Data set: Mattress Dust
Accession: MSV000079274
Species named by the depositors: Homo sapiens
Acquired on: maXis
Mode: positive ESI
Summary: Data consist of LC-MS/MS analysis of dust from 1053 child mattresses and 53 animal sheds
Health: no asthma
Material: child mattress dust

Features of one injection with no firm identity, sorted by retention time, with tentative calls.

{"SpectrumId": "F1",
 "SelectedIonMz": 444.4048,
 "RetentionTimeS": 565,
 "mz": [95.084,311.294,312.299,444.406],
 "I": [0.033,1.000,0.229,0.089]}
Tentative composition C26H54NO4+. (p = 0.68).
Fragment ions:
  311.294: C20H39O2+
  444.406: C26H54NO4+ precursor
Candidates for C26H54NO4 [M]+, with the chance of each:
  CCCCCCCCCCCCCCCCCC(=O)OCC[N+](C)(C)CCOCCO (in silico): 0.11
  something else: 0.89

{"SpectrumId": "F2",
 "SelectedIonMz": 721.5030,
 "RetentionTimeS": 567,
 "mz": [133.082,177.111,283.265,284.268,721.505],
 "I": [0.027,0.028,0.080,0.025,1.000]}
Tentative composition C36H74NaO12+. This ion alone may not settle the call. (p = 0.68).
Fragment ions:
  283.265: C18H35O2+
  721.505: C36H74NaO12+ precursor

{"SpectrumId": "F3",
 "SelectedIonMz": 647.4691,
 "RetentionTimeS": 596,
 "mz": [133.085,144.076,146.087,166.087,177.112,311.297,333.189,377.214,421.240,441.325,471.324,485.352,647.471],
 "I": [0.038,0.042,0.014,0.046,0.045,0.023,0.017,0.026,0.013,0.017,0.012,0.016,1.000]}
Ion C33H68NaO10+, likely [M+Na]+ of C33H68O10; structure open. (p = 0.73).
Fragment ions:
  133.085: C6H13O3+
  311.297: C20H39O2+
  377.214: C16H34NaO8+
  421.240: C18H38NaO9+
  471.324: C24H48NaO7+
  647.471: C33H68NaO10+ precursor
Candidates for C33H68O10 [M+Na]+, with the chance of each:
  CCCCCCCCCCCCCCCOCCOCCOCCOCCOCCOCCOCCOCCOCCO: 0.39
  CCCCCCCCCCCCCOCCOCCOCCOCCOCCOCCOCCOCCOCCOCC: 0.12
  CCCCCCCCCCCCOCC(C)OCC(C)OCC(C)OCCOCCOCCOCCOCCOCCO: 0.05
  something else: 0.44

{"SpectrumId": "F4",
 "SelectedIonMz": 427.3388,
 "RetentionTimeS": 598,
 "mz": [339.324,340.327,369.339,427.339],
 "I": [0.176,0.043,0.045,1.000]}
[M+Na]+ of C23H48O5; a weak lead is 2-[2-[2-(2-pentadecoxyethoxy)ethoxy]ethoxy]ethanol, CCCCCCCCCCCCCCCOCCOCCOCCOCCO or something close to it. Class: Organooxygen compounds. This ion alone may not settle the call. (p = 0.60).
Fragment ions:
  339.324: C22H43O2+ loss of CH5NaO3
  369.339: C23H45O3+ loss of H3NaO2
  427.339: C23H48NaO5+ precursor

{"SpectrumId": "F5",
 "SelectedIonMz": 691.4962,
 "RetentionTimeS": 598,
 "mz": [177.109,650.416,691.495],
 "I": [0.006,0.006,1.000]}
Tentative composition C35H72NaO11+. This ion alone may not settle the call.

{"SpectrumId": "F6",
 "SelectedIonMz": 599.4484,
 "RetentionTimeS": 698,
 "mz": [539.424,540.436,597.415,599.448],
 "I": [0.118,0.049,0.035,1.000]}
Ion C32H64NaO8+, likely [M+Na]+ of C32H64O8; structure open. This ion alone may not settle the call. (p = 0.81).
Fragment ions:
  539.424: C30H60NaO6+ loss of C2H4O2
  599.448: C32H64NaO8+ precursor

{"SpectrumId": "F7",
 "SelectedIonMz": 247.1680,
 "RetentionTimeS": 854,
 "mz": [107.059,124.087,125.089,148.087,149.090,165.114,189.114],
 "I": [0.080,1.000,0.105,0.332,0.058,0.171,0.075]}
Tentative composition C12H19N6+. (p = 0.74).
Fragment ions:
  107.059: C6H7N2+
  124.087: C6H10N3+
  148.087: C8H10N3+ loss of C4H9N3
  165.114: C8H13N4+ loss of C4H6N2
  189.114: C10H13N4+ loss of C2H6N2

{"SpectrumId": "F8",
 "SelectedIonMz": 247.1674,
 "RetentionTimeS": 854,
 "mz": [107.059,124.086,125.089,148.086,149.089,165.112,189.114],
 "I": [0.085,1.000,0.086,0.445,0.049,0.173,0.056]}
Tentative composition C12H19N6+. (p = 0.74).
Fragment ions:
  107.059: C6H7N2+
  124.086: C6H10N3+
  148.086: C8H10N3+ loss of C4H9N3
  165.112: C8H13N4+ loss of C4H6N2
  189.114: C10H13N4+ loss of C2H6N2
